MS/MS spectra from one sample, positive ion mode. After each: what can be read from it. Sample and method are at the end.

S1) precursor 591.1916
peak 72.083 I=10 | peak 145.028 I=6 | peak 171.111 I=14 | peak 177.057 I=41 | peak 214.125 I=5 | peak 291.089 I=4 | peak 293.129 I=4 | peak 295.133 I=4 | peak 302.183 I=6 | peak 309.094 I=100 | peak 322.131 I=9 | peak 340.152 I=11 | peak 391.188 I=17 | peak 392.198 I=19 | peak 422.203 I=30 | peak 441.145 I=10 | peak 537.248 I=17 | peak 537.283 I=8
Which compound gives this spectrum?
Ion formula C25H35O16+; adduct and structure open. This ion alone may not settle the call. Retention 6.2 min.

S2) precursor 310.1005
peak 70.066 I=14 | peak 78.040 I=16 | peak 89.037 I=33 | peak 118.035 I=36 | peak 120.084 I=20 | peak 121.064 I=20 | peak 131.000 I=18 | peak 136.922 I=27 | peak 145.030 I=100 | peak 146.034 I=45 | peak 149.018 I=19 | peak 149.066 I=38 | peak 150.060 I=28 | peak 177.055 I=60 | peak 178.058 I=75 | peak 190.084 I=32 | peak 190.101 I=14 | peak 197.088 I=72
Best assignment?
Precursor loses C5H8O4 to 178.058. Small ions: 70.066 C4H8N+. Formula: undetermined. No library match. Retention 6.3 min.

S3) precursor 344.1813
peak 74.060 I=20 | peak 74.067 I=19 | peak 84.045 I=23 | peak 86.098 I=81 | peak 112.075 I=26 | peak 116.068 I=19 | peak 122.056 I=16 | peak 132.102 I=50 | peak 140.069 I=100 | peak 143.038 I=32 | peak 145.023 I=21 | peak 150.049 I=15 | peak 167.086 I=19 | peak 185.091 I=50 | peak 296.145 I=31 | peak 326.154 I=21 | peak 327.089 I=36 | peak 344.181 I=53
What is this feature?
Ion formula probably C15H26N3O6+. The call may need more than this one scan. (p = 0.54). Retention 6.3 min.
Assigned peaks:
  74.060 C3H8NO+
  84.045 C4H6NO+
  86.098 C5H12N+
  112.075 C6H10NO+
  132.102 C6H14NO2+
  143.038 C9H5NO+•
  167.086 C13H11+
  185.091 C8H13N2O3+
  344.181 C15H26N3O6+ precursor

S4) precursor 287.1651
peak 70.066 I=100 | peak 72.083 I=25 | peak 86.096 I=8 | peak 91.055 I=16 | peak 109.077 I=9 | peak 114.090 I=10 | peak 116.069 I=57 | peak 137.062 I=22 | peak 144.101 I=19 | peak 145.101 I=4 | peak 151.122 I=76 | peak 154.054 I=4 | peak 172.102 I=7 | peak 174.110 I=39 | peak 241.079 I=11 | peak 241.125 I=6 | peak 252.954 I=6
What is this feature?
Small ions: 109.077 C6H9N2+, 91.055 C7H7+, 86.096 C5H12N+, 70.066 C4H8N+. Formula: undetermined. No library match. Retention 6.3 min.

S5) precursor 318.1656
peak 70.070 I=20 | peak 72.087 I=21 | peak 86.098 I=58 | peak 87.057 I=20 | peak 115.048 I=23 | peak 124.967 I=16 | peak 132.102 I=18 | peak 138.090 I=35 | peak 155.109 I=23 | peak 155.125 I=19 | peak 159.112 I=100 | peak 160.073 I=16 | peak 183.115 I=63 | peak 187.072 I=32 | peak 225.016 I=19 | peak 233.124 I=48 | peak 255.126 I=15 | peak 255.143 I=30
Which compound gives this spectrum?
Small ions: 86.098 C5H12N+. Formula: undetermined. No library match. Retention 6.3 min.

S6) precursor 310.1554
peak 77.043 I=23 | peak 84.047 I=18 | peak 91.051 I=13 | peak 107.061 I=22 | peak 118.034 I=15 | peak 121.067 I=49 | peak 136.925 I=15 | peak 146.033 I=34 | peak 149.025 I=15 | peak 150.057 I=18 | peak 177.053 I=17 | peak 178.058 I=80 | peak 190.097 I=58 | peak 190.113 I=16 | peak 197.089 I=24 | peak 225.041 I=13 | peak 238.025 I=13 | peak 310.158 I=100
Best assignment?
Likely formula C18H19N3O2 ([M+H]+, ion C18H20N3O2+). Much of the strong signal is not assigned to this ion. Retention 6.3 min.

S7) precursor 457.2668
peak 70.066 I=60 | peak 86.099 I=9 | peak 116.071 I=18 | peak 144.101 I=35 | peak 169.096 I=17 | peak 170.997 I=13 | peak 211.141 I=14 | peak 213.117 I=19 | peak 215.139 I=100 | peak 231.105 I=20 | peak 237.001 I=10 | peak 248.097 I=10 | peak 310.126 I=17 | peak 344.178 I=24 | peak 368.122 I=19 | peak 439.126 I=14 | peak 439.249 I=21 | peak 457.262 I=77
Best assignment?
Small ions: 116.071 C5H10NO2+, 70.066 C4H8N+. Formula: undetermined. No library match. Retention 6.3 min.

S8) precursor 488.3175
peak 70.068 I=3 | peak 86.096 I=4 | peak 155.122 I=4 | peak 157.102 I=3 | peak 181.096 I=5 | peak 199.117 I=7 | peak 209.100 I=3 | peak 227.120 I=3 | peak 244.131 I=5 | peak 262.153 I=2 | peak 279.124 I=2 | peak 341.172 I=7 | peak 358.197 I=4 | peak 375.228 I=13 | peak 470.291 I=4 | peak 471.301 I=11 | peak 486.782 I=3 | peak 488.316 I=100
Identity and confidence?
Small ions: 157.102 C12H13+, 86.096 C5H12N+. Formula: undetermined. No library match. Retention 6.4 min.

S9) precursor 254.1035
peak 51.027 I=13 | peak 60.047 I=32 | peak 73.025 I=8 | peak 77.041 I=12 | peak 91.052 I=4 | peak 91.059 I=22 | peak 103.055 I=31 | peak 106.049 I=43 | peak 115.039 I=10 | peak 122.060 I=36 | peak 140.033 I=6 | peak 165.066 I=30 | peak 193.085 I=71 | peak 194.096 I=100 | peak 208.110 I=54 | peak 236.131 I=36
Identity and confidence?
Small ions: 115.039 C5H7O3+, 106.049 C3H8NO3+, 103.055 C8H7+. Formula: undetermined. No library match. Retention 6.4 min.

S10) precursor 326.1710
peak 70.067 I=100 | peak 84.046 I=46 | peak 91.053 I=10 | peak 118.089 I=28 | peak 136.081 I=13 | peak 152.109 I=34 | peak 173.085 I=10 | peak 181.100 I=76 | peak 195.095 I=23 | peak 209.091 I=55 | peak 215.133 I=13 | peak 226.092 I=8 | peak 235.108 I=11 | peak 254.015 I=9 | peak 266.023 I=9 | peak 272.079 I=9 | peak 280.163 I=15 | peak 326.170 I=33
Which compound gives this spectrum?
Ion formula probably C15H24N3O5+. Possibly formed in the source. Retention 6.4 min.

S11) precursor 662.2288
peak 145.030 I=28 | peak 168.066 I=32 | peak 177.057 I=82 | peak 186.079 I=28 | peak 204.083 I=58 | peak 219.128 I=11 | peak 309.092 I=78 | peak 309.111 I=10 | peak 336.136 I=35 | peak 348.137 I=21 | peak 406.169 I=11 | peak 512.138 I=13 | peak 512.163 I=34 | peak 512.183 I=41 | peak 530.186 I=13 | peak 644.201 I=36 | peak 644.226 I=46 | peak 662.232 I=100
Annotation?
Likely formula C28H39NO17 ([M+H]+, ion C28H40NO17+). (p = 0.83). Retention 6.5 min.
Assigned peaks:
  168.066 C8H10NO3+
  177.057 C13H7N+•
  309.092 C22H13O2+
  309.111 C19H17O4+
  336.136 C21H20O4+•
  512.163 C19H30NO15+
  512.183 C16H34NO17+
  644.201 C28H36O17+•
  662.232 C28H40NO17+ precursor

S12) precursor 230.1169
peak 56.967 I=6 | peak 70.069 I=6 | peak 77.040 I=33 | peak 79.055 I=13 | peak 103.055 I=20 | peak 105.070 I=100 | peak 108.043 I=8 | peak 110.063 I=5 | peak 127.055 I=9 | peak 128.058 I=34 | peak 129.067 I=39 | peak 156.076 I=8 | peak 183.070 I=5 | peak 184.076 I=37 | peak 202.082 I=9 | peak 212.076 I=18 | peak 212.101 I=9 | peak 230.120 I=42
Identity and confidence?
Precursor loses C2H6O to 184.076. Small ions: 127.055 C10H7+, 105.070 C8H9+, 103.055 C8H7+, 79.055 C6H7+. Formula: undetermined. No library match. Retention 6.5 min.

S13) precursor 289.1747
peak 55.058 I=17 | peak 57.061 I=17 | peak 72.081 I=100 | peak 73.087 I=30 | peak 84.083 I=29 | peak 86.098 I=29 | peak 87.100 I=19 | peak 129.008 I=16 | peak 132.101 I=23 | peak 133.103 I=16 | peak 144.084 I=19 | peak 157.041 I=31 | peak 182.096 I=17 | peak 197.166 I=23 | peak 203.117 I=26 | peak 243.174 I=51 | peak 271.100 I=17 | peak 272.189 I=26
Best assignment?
Likely formula C13H24N2O5 ([M+H]+, ion C13H25N2O5+). Much of the strong signal is not assigned to this ion. Retention 6.5 min.

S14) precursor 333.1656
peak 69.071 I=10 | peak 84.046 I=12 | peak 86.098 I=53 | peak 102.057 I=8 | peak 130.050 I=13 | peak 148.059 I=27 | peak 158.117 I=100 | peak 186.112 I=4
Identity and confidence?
Small ions: 130.050 C5H8NO3+, 69.071 C5H9+. Formula: undetermined. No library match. Retention 6.5 min.

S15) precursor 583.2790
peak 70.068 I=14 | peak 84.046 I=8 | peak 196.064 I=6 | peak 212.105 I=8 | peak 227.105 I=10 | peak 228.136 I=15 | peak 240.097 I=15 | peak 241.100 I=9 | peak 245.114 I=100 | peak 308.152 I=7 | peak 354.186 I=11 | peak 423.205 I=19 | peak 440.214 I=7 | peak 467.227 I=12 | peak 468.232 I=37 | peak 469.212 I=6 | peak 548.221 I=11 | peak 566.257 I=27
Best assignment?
Precursor loses NH3 to 566.257. Small ions: 84.046 C4H6NO+. Formula: undetermined. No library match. Retention 6.6 min.

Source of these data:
Source given for the study: vinegar
Mass spectrometer: Agilent 5977B,  TripleTOF5600
Material: commercial vinegar
Study: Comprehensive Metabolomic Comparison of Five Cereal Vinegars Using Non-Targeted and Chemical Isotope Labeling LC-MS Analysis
